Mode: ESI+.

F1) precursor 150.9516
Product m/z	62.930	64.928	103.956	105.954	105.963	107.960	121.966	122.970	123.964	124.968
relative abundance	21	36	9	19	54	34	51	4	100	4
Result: Likely inorganic or metal-containing ion. Retention 1.9 min.

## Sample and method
Instrument: Q Exactive Plus
Sample metadata: method: C8 reverse phase, positive mode ddMS2, Q Exactive Plus; run type: standard
Title: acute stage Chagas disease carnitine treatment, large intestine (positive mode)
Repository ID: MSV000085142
